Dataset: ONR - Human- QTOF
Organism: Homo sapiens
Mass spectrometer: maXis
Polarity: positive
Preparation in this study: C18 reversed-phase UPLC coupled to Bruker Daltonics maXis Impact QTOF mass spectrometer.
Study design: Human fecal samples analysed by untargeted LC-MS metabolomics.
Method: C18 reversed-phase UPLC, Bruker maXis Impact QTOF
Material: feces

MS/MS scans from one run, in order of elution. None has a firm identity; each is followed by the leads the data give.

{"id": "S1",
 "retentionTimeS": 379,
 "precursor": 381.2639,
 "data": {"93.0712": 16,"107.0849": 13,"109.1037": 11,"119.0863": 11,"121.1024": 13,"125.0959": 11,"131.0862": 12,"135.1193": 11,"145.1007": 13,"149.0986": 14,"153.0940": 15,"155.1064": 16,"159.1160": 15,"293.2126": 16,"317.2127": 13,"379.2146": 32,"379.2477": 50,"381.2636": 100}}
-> Tentative composition C22H37O5+.
Peak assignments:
93.0712 = C7H9+
107.0849 = C8H11+
109.1037 = C8H13+
119.0863 = C9H11+
121.1024 = C9H13+
125.0959 = C8H13O+
131.0862 = C10H11+
135.1193 = C10H15+
145.1007 = C11H13+
149.0986 = C10H13O+
155.1064 = C9H15O2+
159.1160 = C12H15+
293.2126 = C18H29O3+
317.2127 = C20H29O3+
381.2636 = C22H37O5+ precursor
Candidates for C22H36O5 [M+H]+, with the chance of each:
0.14 aphidicolin-17-monoacetate, CC(=O)OCC1(O)CCC23CC1CC2CCC1C(C)(CO)C(O)CCC13C
0.86 other

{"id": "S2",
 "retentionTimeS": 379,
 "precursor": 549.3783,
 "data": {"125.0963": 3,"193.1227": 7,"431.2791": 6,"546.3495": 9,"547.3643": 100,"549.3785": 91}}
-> Tentative composition C30H54NaO7+.

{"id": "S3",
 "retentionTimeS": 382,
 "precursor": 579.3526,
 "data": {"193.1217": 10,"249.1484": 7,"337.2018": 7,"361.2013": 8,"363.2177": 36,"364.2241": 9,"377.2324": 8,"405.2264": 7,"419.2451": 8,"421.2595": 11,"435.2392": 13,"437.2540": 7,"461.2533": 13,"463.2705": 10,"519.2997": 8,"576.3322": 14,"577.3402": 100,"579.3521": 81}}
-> Tentative formulas, best first: C32H51O9+, score 0.18; C30H52NaO9+, score 0.11.

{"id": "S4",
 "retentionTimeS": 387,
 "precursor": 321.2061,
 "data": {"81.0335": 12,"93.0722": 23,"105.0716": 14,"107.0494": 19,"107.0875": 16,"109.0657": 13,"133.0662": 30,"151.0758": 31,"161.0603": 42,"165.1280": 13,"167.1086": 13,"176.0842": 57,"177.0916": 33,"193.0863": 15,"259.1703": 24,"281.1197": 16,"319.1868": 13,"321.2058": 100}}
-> Tentative composition C19H29O4+. This scan alone may not settle the call.
Peak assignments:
81.0335 = C5H5O+
93.0722 = C7H9+
105.0716 = C8H9+
107.0494 = C7H7O+
107.0875 = C8H11+
109.0657 = C7H9O+
133.0662 = C9H9O+
151.0758 = C9H11O2+
161.0603 = C10H9O2+
165.1280 = C11H17O+
167.1086 = C10H15O2+
177.0916 = C11H13O2+
193.0863 = C11H13O3+
259.1703 = C17H23O2+
321.2058 = C19H29O4+ precursor

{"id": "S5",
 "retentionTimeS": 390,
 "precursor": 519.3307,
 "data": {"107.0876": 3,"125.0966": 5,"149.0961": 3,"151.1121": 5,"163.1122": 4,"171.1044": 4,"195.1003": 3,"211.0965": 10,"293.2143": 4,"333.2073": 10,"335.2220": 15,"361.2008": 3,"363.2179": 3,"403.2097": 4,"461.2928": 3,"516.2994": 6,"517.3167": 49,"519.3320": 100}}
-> Fragments with one fitting formula: 107.0876 C8H11+. Tentative formulas, best first: C30H47O7+, score 0.22.

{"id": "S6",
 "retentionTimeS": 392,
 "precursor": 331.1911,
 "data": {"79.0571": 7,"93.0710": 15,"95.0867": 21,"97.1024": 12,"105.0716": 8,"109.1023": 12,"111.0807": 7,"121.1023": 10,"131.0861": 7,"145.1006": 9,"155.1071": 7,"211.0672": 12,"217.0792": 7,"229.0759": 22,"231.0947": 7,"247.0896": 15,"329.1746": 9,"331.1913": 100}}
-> Tentative composition C20H27O4+.
Peak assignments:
93.0710 = C7H9+
95.0867 = C7H11+
97.1024 = C7H13+
105.0716 = C8H9+
109.1023 = C8H13+
111.0807 = C7H11O+
121.1023 = C9H13+
131.0861 = C10H11+
145.1006 = C11H13+
155.1071 = C9H15O2+
331.1913 = C20H27O4+ precursor
Candidates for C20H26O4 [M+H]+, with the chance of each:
0.10 C=C1CCC2C(C)(C=O)C(=O)CCC2(C)C1CCC1=CCOC1=O
0.04 CC1CCC23COC(=O)C2C=CCC3C1(C)CCC1=CCOC1=O
0.86 other

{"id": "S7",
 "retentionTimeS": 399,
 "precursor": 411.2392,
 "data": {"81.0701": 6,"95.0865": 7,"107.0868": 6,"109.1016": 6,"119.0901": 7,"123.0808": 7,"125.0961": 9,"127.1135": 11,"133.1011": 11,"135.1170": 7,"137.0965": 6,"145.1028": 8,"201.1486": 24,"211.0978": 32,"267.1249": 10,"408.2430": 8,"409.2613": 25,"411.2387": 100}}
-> Tentative composition C20H36NaO7+.
Peak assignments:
81.0701 = C6H9+
95.0865 = C7H11+
107.0868 = C8H11+
109.1016 = C8H13+
123.0808 = C8H11O+
127.1135 = C8H15O+
145.1028 = C11H13+
201.1486 = C11H21O3+
267.1249 = C12H20NaO5+
411.2387 = C20H36NaO7+ precursor

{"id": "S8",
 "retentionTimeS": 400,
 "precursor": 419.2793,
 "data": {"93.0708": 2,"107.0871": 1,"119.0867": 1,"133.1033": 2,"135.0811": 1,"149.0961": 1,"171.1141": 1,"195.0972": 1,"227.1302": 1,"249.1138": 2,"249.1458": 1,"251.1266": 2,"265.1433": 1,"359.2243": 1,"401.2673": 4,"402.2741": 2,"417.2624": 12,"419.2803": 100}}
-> Losses from the precursor: H2O to 401.2673. Fragments with one fitting formula: 107.0871 C8H11+. Tentative formulas, best first: C20H39N2O7+, score 0.40; C23H40NaO5+, score 0.18.

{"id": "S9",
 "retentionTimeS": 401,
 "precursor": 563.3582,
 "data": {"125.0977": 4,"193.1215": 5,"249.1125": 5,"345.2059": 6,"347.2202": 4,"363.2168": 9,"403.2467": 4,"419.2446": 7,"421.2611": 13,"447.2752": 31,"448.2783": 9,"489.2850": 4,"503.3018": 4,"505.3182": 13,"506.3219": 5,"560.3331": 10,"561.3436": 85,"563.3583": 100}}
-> Tentative formulas, best first: C32H51O8+, score 0.68; C27H51N2O10+, score 0.21. If C32H51O8+: fragment formulas: 505.3182 C29H45O7+, 503.3018 C29H43O7+, 489.2850 C28H41O7+, 447.2752 C26H39O6+, 421.2611 C24H37O6+, 419.2446 C24H35O6+, 403.2467 C24H35O5+, 363.2168 C21H31O5+, 347.2202 C21H31O4+, 345.2059 C21H29O4+, 249.1125 C14H17O4+, 193.1215 C12H17O2+, 125.0977 C8H13O+.

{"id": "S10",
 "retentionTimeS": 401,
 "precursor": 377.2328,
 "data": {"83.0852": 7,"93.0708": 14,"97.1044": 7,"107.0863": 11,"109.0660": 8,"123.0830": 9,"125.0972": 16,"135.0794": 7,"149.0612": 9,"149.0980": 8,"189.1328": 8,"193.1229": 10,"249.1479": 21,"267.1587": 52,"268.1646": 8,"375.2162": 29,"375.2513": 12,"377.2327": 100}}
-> Likely formula C22H32O5 ([M+H]+, ion C22H33O5+). This scan alone may not settle the call.
Peak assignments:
83.0852 = C6H11+
93.0708 = C7H9+
107.0863 = C8H11+
109.0660 = C7H9O+
123.0830 = C8H11O+
125.0972 = C8H13O+
149.0612 = C9H9O2+
149.0980 = C10H13O+
193.1229 = C12H17O2+
249.1479 = C15H21O3+
267.1587 = C15H23O4+
377.2327 = C22H33O5+ precursor

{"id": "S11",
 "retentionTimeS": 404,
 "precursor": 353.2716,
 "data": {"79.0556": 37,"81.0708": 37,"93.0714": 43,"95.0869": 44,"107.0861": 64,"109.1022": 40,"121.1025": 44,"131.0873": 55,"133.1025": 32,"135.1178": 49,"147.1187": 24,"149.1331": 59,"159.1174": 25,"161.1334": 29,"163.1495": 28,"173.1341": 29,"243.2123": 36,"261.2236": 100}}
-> Likely the lipid MG 18:3 (C21H36O4, [M+H]+).
Peak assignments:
79.0556 = C6H7+
81.0708 = C6H9+
93.0714 = C7H9+
95.0869 = C7H11+
107.0861 = C8H11+
109.1022 = C8H13+
121.1025 = C9H13+
131.0873 = C10H11+
133.1025 = C10H13+
135.1178 = C10H15+
147.1187 = C11H15+
149.1331 = C11H17+
159.1174 = C12H15+
161.1334 = C12H17+
163.1495 = C12H19+
173.1341 = C13H17+
243.2123 = C18H27+
261.2236 = C18H29O+

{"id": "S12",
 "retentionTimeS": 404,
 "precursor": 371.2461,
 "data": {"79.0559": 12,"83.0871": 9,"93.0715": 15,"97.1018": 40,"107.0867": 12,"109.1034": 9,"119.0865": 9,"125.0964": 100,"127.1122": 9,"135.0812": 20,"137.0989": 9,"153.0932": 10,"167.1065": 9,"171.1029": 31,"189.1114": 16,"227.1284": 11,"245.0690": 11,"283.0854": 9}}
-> Likely formula C20H34O6 ([M+H]+, ion C20H35O6+). This scan alone may not settle the call.
Peak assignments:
79.0559 = C6H7+
83.0871 = C6H11+
93.0715 = C7H9+
97.1018 = C7H13+
107.0867 = C8H11+
109.1034 = C8H13+
119.0865 = C9H11+
125.0964 = C8H13O+
127.1122 = C8H15O+
135.0812 = C9H11O+
137.0989 = C9H13O+
153.0932 = C9H13O2+
167.1065 = C10H15O2+
171.1029 = C9H15O3+
189.1114 = C9H17O4+
227.1284 = C12H19O4+

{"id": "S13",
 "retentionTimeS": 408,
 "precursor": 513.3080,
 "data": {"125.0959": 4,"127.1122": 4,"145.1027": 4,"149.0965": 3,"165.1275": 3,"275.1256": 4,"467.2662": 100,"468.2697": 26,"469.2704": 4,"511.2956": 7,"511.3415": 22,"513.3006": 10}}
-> Losses from the precursor: C2H6O to 467.2662. Tentative formulas, best first: C27H45O9+, score 0.30.

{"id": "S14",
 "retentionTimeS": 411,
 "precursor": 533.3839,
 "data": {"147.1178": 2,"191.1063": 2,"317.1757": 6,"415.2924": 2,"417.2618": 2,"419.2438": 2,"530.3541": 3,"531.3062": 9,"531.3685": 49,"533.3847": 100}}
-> Tentative formulas, best first: C32H53O6+, score 0.45.

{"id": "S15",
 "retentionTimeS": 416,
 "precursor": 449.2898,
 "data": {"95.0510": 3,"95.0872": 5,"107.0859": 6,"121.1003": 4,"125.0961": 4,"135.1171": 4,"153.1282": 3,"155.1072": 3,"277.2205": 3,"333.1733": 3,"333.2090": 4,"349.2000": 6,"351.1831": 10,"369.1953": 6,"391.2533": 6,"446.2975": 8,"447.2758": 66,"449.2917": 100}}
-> Fragments with one fitting formula: 95.0872 C7H11+. Tentative formulas, best first: C26H41O6+, score 0.32; C24H42NaO6+, score 0.11.

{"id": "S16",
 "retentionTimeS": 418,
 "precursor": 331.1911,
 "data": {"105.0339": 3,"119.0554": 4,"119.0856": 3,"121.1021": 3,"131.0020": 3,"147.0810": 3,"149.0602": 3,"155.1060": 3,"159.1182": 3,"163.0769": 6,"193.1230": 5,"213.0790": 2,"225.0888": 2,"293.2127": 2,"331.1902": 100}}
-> Tentative composition C18H28NaO4+. Another ion of the same compound would help confirm this.
Peak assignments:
105.0339 = C7H5O+
121.1021 = C9H13+
147.0810 = C10H11O+
159.1182 = C12H15+
163.0769 = C10H11O2+
331.1902 = C18H28NaO4+ precursor

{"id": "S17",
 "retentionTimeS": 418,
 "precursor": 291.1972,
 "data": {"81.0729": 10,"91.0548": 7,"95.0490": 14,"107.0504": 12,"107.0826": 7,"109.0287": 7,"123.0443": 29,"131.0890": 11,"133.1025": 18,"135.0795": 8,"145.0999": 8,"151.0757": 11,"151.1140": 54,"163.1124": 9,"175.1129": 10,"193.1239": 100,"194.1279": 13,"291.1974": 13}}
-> Tentative composition C18H27O3+.
Peak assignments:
91.0548 = C7H7+
95.0490 = C6H7O+
107.0504 = C7H7O+
109.0287 = C6H5O2+
123.0443 = C7H7O2+
133.1025 = C10H13+
135.0795 = C9H11O+
151.0757 = C9H11O2+
151.1140 = C10H15O+
163.1124 = C11H15O+
175.1129 = C12H15O+
193.1239 = C12H17O2+
291.1974 = C18H27O3+ precursor
Candidates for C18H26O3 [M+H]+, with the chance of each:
0.10 oxabolone, CC12CCC3C4CCC(=O)C(O)=C4CCC3C1CCC2O
0.05 12-[(1Z,3Z)-hexa-1,3-dienoxy]dodeca-6,9,11-trienoic acid, CCC=CC=COC=CC=CCC=CCCCCC(=O)O
0.85 other

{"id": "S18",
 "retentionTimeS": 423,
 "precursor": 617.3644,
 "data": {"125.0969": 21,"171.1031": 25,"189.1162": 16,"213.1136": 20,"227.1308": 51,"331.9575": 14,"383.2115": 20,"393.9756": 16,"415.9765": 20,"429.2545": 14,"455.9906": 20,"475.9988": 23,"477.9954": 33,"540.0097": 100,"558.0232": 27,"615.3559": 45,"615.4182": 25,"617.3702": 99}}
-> Not annotated.

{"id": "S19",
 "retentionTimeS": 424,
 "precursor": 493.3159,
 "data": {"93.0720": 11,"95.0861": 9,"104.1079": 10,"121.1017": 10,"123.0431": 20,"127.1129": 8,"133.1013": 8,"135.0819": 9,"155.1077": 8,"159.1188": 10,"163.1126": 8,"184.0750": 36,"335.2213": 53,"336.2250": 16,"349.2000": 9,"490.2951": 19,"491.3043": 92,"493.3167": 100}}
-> Fragments with one fitting formula: 104.1079 C5H14NO+, 93.0720 C7H9+.

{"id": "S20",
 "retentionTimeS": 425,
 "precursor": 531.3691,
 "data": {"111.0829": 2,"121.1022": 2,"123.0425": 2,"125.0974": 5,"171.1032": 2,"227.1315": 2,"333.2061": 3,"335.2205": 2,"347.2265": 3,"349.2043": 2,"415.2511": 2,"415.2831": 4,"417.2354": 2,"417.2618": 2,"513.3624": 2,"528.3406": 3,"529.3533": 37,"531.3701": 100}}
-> Tentative composition C30H52NaO6+. This scan alone may not settle the call.

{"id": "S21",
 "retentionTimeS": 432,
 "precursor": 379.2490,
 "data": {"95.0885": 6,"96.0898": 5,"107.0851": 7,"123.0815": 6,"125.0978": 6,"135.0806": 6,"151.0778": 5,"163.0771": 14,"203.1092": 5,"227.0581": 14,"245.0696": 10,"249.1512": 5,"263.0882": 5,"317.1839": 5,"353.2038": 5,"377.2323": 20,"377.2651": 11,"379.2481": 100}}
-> Tentative composition C22H35O5+.

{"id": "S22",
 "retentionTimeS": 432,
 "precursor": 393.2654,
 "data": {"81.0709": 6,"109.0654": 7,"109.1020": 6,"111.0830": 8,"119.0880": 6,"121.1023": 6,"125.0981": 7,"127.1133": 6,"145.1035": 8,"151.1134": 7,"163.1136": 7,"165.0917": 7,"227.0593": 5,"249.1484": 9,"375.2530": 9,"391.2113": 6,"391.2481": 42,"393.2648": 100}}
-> Tentative composition C23H37O5+.
Peak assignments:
81.0709 = C6H9+
109.0654 = C7H9O+
109.1020 = C8H13+
111.0830 = C7H11O+
119.0880 = C9H11+
121.1023 = C9H13+
125.0981 = C8H13O+
127.1133 = C8H15O+
145.1035 = C11H13+
151.1134 = C10H15O+
163.1136 = C11H15O+
165.0917 = C10H13O2+
249.1484 = C15H21O3+
375.2530 = C23H35O4+
393.2648 = C23H37O5+ precursor

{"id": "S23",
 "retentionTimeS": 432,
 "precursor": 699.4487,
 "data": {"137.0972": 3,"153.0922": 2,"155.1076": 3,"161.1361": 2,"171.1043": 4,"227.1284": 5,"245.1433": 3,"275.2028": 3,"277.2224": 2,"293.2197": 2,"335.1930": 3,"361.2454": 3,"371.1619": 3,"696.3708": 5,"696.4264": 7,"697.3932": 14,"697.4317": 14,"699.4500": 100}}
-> No confident match or formula.

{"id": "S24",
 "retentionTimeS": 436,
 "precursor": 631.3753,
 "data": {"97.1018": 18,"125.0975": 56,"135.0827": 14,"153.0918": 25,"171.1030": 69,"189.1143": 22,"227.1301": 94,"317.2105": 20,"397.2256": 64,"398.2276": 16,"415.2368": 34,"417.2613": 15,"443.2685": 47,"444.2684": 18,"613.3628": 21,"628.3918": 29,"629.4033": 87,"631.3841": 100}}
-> Losses from the precursor: H2O to 613.3628. Fragments with one fitting formula: 97.1018 C7H13+.

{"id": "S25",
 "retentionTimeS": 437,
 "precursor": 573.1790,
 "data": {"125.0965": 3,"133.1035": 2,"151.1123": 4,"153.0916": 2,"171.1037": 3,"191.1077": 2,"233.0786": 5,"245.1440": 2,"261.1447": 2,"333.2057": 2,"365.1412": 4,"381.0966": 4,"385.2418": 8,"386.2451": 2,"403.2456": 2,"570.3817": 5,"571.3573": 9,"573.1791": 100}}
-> Tentative composition C30H30NaO10+. Another ion of the same compound would help confirm this.
Peak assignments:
125.0965 = C8H13O+
133.1035 = C10H13+
151.1123 = C10H15O+
153.0916 = C9H13O2+
171.1037 = C9H15O3+
233.0786 = C11H14NaO4+
261.1447 = C14H22NaO3+
573.1791 = C30H30NaO10+ precursor
